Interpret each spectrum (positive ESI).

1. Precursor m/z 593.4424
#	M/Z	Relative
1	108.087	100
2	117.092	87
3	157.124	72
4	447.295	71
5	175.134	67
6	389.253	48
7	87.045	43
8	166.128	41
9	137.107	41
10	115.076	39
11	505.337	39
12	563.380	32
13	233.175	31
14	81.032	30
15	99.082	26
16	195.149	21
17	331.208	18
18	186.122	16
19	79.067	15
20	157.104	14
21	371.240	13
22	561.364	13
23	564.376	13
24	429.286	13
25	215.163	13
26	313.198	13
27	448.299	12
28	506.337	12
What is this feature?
Fragments with one fitting formula: 157.124 C9H17O2+, 87.045 C4H7O2+. Elutes at 10.5 min.

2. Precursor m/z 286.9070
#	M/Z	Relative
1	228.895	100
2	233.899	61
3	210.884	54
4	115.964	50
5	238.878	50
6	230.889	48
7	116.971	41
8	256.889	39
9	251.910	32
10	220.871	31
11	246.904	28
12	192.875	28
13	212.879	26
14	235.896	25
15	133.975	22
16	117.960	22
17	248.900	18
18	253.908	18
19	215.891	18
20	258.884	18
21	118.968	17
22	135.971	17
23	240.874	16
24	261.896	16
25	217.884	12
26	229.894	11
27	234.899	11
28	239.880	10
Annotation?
Reads as inorganic or metal-containing ion. Elutes at 10.6 min.

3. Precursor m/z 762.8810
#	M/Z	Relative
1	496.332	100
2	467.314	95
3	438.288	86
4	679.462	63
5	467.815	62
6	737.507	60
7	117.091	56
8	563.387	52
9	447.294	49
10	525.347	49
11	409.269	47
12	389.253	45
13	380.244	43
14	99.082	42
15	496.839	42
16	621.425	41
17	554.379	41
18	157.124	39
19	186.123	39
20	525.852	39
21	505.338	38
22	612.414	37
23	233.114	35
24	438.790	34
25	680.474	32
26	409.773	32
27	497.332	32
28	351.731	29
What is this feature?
Fragments with one fitting formula: 157.124 C9H17O2+, 99.082 C6H11O+. Elutes at 10.8 min.

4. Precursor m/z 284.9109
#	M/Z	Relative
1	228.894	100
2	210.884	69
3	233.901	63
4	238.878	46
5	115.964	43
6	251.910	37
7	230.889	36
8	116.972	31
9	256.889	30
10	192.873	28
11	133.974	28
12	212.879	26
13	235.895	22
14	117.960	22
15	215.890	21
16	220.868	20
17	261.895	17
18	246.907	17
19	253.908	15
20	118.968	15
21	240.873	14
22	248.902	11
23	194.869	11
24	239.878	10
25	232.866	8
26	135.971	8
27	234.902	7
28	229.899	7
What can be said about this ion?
Reads as inorganic or metal-containing ion. Elutes at 11.0 min.

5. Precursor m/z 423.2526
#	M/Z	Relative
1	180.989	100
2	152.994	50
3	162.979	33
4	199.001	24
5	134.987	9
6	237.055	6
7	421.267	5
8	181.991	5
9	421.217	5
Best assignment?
[M+H]+ of C20H39O7P; best candidate, uncertain: dibutyl 2-dibutoxyphosphorylbutanedioate, CCCCOC(=O)CC(C(=O)OCCCC)P(=O)(OCCCC)OCCCC. This scan alone may not settle the call. Elutes at 11.0 min.
Possible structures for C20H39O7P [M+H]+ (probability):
dibutyl 2-dibutoxyphosphorylbutanedioate, CCCCOC(=O)CC(C(=O)OCCCC)P(=O)(OCCCC)OCCCC: 0.56
something else: 0.44
Annotated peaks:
m/z 237.055 C8H14O6P+
m/z 180.989 C4H6O6P+
m/z 162.979 C4H4O5P+
m/z 152.994 C3H6O5P+

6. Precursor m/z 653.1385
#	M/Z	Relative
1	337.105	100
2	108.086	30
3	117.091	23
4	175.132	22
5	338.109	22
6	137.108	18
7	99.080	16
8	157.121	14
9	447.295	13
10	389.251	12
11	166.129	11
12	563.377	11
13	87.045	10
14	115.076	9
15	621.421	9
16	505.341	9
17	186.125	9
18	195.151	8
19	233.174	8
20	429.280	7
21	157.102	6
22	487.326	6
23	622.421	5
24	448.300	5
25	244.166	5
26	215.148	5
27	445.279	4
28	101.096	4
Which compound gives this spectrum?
Fragments with one fitting formula: 137.108 C8H13N2+, 87.045 C4H7O2+. Elutes at 11.2 min.

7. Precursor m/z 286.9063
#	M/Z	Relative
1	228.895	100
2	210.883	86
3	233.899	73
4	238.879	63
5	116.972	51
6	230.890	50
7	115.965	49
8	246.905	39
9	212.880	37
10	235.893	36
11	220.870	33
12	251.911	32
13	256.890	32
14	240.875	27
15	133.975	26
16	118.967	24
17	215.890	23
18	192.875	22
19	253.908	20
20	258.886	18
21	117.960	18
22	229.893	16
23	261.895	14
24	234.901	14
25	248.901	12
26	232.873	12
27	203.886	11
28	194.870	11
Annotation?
Reads as inorganic or metal-containing ion. Elutes at 11.2 min.

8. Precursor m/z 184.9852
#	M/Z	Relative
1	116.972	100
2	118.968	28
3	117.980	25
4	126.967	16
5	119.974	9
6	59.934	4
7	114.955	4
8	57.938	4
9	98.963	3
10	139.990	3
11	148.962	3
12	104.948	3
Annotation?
Reads as inorganic or metal-containing ion. Elutes at 11.3 min.

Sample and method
Sample origin: Homo sapiens
Instrument: maXis
Preparation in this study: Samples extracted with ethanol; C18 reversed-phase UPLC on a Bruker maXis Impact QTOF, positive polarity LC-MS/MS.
Method: C18 RP-UPLC maXis Impact positive mode
Material: oral cavity swab
Clinical group: healthy late preterm infant
MassIVE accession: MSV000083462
